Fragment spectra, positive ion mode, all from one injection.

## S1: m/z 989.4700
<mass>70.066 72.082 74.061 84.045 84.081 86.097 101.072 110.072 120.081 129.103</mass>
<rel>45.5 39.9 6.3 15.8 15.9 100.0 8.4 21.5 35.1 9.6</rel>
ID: By mass alone: 120.081 C8H10N+, 101.072 C4H9N2O+, 86.097 C5H12N+, 84.081 C5H10N+, 84.045 C4H6NO+, 74.061 C3H8NO+, 72.082 C4H10N+, 70.066 C4H8N+. Often a marker: 120.081 (phenylalanine immonium), 86.097 (leucine or isoleucine immonium), 84.081 (lysine or pipecolate immonium); isomers are possible. Formula: undetermined. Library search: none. It comes off at 513 s.

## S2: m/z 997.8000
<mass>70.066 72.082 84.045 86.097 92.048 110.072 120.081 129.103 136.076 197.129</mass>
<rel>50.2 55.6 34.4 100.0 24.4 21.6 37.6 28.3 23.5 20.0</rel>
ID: By mass alone: 120.081 C8H10N+, 86.097 C5H12N+, 84.045 C4H6NO+, 72.082 C4H10N+, 70.066 C4H8N+. Often a marker: 120.081 (phenylalanine immonium), 86.097 (leucine or isoleucine immonium), 84.045 (glutamate or glutamine fragment); isomers are possible. Formula: undetermined. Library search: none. It comes off at 513 s.

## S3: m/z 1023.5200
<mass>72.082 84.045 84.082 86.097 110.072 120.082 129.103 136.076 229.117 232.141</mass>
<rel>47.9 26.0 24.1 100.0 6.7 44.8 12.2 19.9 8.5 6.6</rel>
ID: By mass alone: 120.082 C8H10N+, 86.097 C5H12N+, 84.082 C5H10N+, 84.045 C4H6NO+, 72.082 C4H10N+. Often a marker: 120.082 (phenylalanine immonium), 86.097 (leucine or isoleucine immonium), 84.082 (lysine or pipecolate immonium); isomers are possible. Formula: undetermined. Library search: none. It comes off at 513 s.

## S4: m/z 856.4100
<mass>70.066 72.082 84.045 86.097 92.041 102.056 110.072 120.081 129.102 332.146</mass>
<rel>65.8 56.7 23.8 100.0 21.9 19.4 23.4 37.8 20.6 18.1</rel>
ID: By mass alone: 120.081 C8H10N+, 102.056 C4H8NO2+, 86.097 C5H12N+, 84.045 C4H6NO+, 72.082 C4H10N+, 70.066 C4H8N+. Often a marker: 120.081 (phenylalanine immonium), 86.097 (leucine or isoleucine immonium), 84.045 (glutamate or glutamine fragment); isomers are possible. Formula: undetermined. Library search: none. It comes off at 513 s.

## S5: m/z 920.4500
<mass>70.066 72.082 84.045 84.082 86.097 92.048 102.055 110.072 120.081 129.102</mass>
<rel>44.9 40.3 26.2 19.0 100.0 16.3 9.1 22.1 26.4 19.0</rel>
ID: By mass alone: 120.081 C8H10N+, 102.055 C4H8NO2+, 86.097 C5H12N+, 84.082 C5H10N+, 84.045 C4H6NO+, 72.082 C4H10N+, 70.066 C4H8N+. Often a marker: 120.081 (phenylalanine immonium), 86.097 (leucine or isoleucine immonium), 84.082 (lysine or pipecolate immonium); isomers are possible. Formula: undetermined. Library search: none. It comes off at 514 s.

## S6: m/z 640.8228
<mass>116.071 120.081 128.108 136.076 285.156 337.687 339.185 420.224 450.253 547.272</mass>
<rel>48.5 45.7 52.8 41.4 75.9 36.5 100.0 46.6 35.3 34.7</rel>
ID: By mass alone: 120.081 C8H10N+, 116.071 C5H10NO2+. Often a marker: 120.081 (phenylalanine immonium); isomers are possible. Formula: undetermined. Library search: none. It comes off at 514 s.

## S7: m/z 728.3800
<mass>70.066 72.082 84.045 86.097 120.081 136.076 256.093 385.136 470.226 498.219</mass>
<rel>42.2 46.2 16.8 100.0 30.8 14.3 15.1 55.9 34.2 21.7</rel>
<label>"C4H8N+" "C4H10N+" "C4H6NO+" "C5H12N+" "C8H10N+" "C8H10NO+" "C10H14N3O5+" "C27H17N2O+" "C32H28N3O+" ""</label>
ID: Best ion formula, uncertain: C44H50N5O5+. It comes off at 515 s.

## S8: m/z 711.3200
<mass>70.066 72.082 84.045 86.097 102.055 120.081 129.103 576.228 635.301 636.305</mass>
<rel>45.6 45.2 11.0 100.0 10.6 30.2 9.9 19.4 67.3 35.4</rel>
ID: By mass alone: 120.081 C8H10N+, 102.055 C4H8NO2+, 86.097 C5H12N+, 84.045 C4H6NO+, 72.082 C4H10N+, 70.066 C4H8N+. Often a marker: 120.081 (phenylalanine immonium), 86.097 (leucine or isoleucine immonium), 70.066 (proline immonium); isomers are possible. Formula: undetermined. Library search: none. It comes off at 515 s.

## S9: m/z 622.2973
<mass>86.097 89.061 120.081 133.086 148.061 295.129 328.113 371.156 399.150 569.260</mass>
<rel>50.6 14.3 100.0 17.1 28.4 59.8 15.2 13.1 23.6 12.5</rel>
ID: By mass alone: 120.081 C8H10N+, 89.061 C4H9O2+, 86.097 C5H12N+. Often a marker: 120.081 (phenylalanine immonium), 86.097 (leucine or isoleucine immonium); isomers are possible. Formula: undetermined. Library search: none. It comes off at 516 s.

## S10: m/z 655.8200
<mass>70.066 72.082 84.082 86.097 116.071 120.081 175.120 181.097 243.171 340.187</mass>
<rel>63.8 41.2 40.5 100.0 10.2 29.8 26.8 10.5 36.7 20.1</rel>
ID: By mass alone: 120.081 C8H10N+, 116.071 C5H10NO2+, 86.097 C5H12N+, 84.082 C5H10N+, 72.082 C4H10N+, 70.066 C4H8N+. Often a marker: 120.081 (phenylalanine immonium), 86.097 (leucine or isoleucine immonium), 84.082 (lysine or pipecolate immonium); isomers are possible. Formula: undetermined. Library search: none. It comes off at 516 s.

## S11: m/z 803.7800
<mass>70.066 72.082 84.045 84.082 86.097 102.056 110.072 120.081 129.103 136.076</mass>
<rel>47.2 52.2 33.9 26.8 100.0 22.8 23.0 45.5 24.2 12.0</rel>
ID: By mass alone: 120.081 C8H10N+, 102.056 C4H8NO2+, 86.097 C5H12N+, 84.082 C5H10N+, 84.045 C4H6NO+, 72.082 C4H10N+, 70.066 C4H8N+. Often a marker: 120.081 (phenylalanine immonium), 86.097 (leucine or isoleucine immonium), 84.082 (lysine or pipecolate immonium); isomers are possible. Formula: undetermined. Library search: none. It comes off at 516 s.

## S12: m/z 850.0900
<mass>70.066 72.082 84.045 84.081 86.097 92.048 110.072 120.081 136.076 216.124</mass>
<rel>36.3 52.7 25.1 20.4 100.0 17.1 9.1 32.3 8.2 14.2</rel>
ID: By mass alone: 120.081 C8H10N+, 86.097 C5H12N+, 84.081 C5H10N+, 84.045 C4H6NO+, 72.082 C4H10N+, 70.066 C4H8N+. Often a marker: 120.081 (phenylalanine immonium), 86.097 (leucine or isoleucine immonium), 84.081 (lysine or pipecolate immonium); isomers are possible. Formula: undetermined. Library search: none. It comes off at 517 s.

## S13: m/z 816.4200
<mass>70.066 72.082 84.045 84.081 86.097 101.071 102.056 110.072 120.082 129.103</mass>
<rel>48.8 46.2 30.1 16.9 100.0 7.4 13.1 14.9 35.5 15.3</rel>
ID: By mass alone: 120.082 C8H10N+, 102.056 C4H8NO2+, 101.071 C4H9N2O+, 86.097 C5H12N+, 84.081 C5H10N+, 84.045 C4H6NO+, 72.082 C4H10N+, 70.066 C4H8N+. Often a marker: 120.082 (phenylalanine immonium), 86.097 (leucine or isoleucine immonium), 84.081 (lysine or pipecolate immonium); isomers are possible. Formula: undetermined. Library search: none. It comes off at 517 s.

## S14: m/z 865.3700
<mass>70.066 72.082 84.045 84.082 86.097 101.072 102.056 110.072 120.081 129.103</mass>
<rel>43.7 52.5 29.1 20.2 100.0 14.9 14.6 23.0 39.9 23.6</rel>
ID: By mass alone: 120.081 C8H10N+, 102.056 C4H8NO2+, 101.072 C4H9N2O+, 86.097 C5H12N+, 84.082 C5H10N+, 84.045 C4H6NO+, 72.082 C4H10N+, 70.066 C4H8N+. Often a marker: 120.081 (phenylalanine immonium), 86.097 (leucine or isoleucine immonium), 84.082 (lysine or pipecolate immonium); isomers are possible. Formula: undetermined. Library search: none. It comes off at 518 s.

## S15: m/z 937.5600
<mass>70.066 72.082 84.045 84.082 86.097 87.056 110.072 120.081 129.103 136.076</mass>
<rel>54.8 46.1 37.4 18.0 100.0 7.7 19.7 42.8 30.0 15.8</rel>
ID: By mass alone: 120.081 C8H10N+, 87.056 C3H7N2O+, 86.097 C5H12N+, 84.082 C5H10N+, 84.045 C4H6NO+, 72.082 C4H10N+, 70.066 C4H8N+. Often a marker: 120.081 (phenylalanine immonium), 86.097 (leucine or isoleucine immonium), 84.082 (lysine or pipecolate immonium); isomers are possible. Formula: undetermined. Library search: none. It comes off at 518 s.

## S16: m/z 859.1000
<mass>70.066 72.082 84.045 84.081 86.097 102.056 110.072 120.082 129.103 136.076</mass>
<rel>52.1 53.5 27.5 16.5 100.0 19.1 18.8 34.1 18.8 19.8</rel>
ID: By mass alone: 120.082 C8H10N+, 102.056 C4H8NO2+, 86.097 C5H12N+, 84.081 C5H10N+, 84.045 C4H6NO+, 72.082 C4H10N+, 70.066 C4H8N+. Often a marker: 120.082 (phenylalanine immonium), 86.097 (leucine or isoleucine immonium), 84.081 (lysine or pipecolate immonium); isomers are possible. Formula: undetermined. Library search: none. It comes off at 518 s.

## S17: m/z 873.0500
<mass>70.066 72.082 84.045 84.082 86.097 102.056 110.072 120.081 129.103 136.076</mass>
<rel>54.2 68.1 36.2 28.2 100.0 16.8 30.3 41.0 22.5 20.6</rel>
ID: By mass alone: 120.081 C8H10N+, 102.056 C4H8NO2+, 86.097 C5H12N+, 84.082 C5H10N+, 84.045 C4H6NO+, 72.082 C4H10N+, 70.066 C4H8N+. Often a marker: 120.081 (phenylalanine immonium), 86.097 (leucine or isoleucine immonium), 84.082 (lysine or pipecolate immonium); isomers are possible. Formula: undetermined. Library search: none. It comes off at 518 s.

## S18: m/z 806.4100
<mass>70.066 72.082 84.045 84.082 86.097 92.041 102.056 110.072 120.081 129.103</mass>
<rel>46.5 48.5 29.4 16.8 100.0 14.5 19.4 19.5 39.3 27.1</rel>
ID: By mass alone: 120.081 C8H10N+, 102.056 C4H8NO2+, 86.097 C5H12N+, 84.082 C5H10N+, 84.045 C4H6NO+, 72.082 C4H10N+, 70.066 C4H8N+. Often a marker: 120.081 (phenylalanine immonium), 86.097 (leucine or isoleucine immonium), 84.082 (lysine or pipecolate immonium); isomers are possible. Formula: undetermined. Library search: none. It comes off at 519 s.

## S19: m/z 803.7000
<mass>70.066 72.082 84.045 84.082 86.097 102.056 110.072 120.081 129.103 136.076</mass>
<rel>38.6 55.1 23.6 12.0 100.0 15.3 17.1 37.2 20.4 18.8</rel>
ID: By mass alone: 120.081 C8H10N+, 102.056 C4H8NO2+, 86.097 C5H12N+, 84.082 C5H10N+, 84.045 C4H6NO+, 72.082 C4H10N+, 70.066 C4H8N+. Often a marker: 120.081 (phenylalanine immonium), 86.097 (leucine or isoleucine immonium), 84.045 (glutamate or glutamine fragment); isomers are possible. Formula: undetermined. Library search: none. It comes off at 519 s.

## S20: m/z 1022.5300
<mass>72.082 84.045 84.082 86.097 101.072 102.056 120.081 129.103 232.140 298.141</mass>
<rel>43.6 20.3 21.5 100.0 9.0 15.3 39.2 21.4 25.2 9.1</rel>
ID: By mass alone: 120.081 C8H10N+, 102.056 C4H8NO2+, 101.072 C4H9N2O+, 86.097 C5H12N+, 84.082 C5H10N+, 84.045 C4H6NO+, 72.082 C4H10N+. Often a marker: 120.081 (phenylalanine immonium), 86.097 (leucine or isoleucine immonium), 84.082 (lysine or pipecolate immonium); isomers are possible. Formula: undetermined. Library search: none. It comes off at 520 s.

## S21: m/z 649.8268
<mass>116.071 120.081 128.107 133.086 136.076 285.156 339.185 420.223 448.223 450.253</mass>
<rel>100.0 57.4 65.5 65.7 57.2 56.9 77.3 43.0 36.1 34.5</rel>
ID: By mass alone: 120.081 C8H10N+, 116.071 C5H10NO2+. Often a marker: 120.081 (phenylalanine immonium); isomers are possible. Formula: undetermined. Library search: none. It comes off at 520 s.

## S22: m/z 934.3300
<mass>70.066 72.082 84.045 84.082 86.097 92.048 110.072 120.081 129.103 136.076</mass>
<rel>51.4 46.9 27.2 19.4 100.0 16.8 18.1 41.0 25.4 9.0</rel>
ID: By mass alone: 120.081 C8H10N+, 86.097 C5H12N+, 84.082 C5H10N+, 84.045 C4H6NO+, 72.082 C4H10N+, 70.066 C4H8N+. Often a marker: 120.081 (phenylalanine immonium), 86.097 (leucine or isoleucine immonium), 84.082 (lysine or pipecolate immonium); isomers are possible. Formula: undetermined. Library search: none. It comes off at 520 s.

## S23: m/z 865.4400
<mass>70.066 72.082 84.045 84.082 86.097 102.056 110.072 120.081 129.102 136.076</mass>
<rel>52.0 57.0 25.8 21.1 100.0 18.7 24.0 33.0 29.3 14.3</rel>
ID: By mass alone: 120.081 C8H10N+, 102.056 C4H8NO2+, 86.097 C5H12N+, 84.082 C5H10N+, 84.045 C4H6NO+, 72.082 C4H10N+, 70.066 C4H8N+. Often a marker: 120.081 (phenylalanine immonium), 86.097 (leucine or isoleucine immonium), 84.082 (lysine or pipecolate immonium); isomers are possible. Formula: undetermined. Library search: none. It comes off at 520 s.

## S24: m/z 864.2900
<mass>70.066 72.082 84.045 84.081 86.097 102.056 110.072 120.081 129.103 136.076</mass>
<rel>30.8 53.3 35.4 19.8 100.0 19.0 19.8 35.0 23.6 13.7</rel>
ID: By mass alone: 120.081 C8H10N+, 102.056 C4H8NO2+, 86.097 C5H12N+, 84.081 C5H10N+, 84.045 C4H6NO+, 72.082 C4H10N+, 70.066 C4H8N+. Often a marker: 120.081 (phenylalanine immonium), 86.097 (leucine or isoleucine immonium), 84.081 (lysine or pipecolate immonium); isomers are possible. Formula: undetermined. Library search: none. It comes off at 521 s.

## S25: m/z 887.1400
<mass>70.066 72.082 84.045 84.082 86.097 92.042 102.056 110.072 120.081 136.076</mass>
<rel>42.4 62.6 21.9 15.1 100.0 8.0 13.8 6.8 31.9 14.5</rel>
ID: By mass alone: 120.081 C8H10N+, 102.056 C4H8NO2+, 86.097 C5H12N+, 84.082 C5H10N+, 84.045 C4H6NO+, 72.082 C4H10N+, 70.066 C4H8N+. Often a marker: 120.081 (phenylalanine immonium), 86.097 (leucine or isoleucine immonium), 84.082 (lysine or pipecolate immonium); isomers are possible. Formula: undetermined. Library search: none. It comes off at 521 s.

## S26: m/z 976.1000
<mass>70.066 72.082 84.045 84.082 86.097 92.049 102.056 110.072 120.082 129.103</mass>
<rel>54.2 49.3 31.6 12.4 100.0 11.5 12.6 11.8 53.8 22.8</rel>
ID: By mass alone: 120.082 C8H10N+, 102.056 C4H8NO2+, 86.097 C5H12N+, 84.082 C5H10N+, 84.045 C4H6NO+, 72.082 C4H10N+, 70.066 C4H8N+. Often a marker: 120.082 (phenylalanine immonium), 86.097 (leucine or isoleucine immonium), 84.045 (glutamate or glutamine fragment); isomers are possible. Formula: undetermined. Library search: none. It comes off at 522 s.

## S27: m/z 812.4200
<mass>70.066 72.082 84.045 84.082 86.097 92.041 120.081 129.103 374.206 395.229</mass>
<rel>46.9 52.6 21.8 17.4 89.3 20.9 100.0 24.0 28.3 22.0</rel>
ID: By mass alone: 120.081 C8H10N+, 86.097 C5H12N+, 84.082 C5H10N+, 84.045 C4H6NO+, 72.082 C4H10N+, 70.066 C4H8N+. Often a marker: 120.081 (phenylalanine immonium), 86.097 (leucine or isoleucine immonium), 84.082 (lysine or pipecolate immonium); isomers are possible. Formula: undetermined. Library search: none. It comes off at 522 s.

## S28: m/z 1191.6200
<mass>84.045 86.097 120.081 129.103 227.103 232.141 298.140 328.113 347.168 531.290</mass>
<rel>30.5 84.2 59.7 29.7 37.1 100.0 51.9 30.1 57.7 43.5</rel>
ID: By mass alone: 120.081 C8H10N+, 86.097 C5H12N+, 84.045 C4H6NO+. Often a marker: 120.081 (phenylalanine immonium), 86.097 (leucine or isoleucine immonium), 84.045 (glutamate or glutamine fragment); isomers are possible. Formula: undetermined. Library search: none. It comes off at 523 s.

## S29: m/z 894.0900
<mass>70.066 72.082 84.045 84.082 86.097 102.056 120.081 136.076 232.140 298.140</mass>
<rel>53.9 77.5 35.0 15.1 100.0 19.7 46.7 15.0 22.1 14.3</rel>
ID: By mass alone: 120.081 C8H10N+, 102.056 C4H8NO2+, 86.097 C5H12N+, 84.082 C5H10N+, 84.045 C4H6NO+, 72.082 C4H10N+, 70.066 C4H8N+. Often a marker: 120.081 (phenylalanine immonium), 86.097 (leucine or isoleucine immonium), 84.082 (lysine or pipecolate immonium); isomers are possible. Formula: undetermined. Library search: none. It comes off at 523 s.

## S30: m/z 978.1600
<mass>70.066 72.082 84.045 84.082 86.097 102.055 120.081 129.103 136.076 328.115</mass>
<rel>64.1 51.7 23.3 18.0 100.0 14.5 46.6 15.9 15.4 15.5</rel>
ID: By mass alone: 120.081 C8H10N+, 102.055 C4H8NO2+, 86.097 C5H12N+, 84.082 C5H10N+, 84.045 C4H6NO+, 72.082 C4H10N+, 70.066 C4H8N+. Often a marker: 120.081 (phenylalanine immonium), 86.097 (leucine or isoleucine immonium), 84.082 (lysine or pipecolate immonium); isomers are possible. Formula: undetermined. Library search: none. It comes off at 523 s.

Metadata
Species: Nostoc punctiforme
Instrument: Q Exactive
Preparation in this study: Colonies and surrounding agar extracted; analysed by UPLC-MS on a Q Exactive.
Sample: strain: ATCC 29133 (PCC 73102); genotype: pks2 knockout; extract: colony and surrounding agar
Title: Nostoc punctiforme ATCC 29133
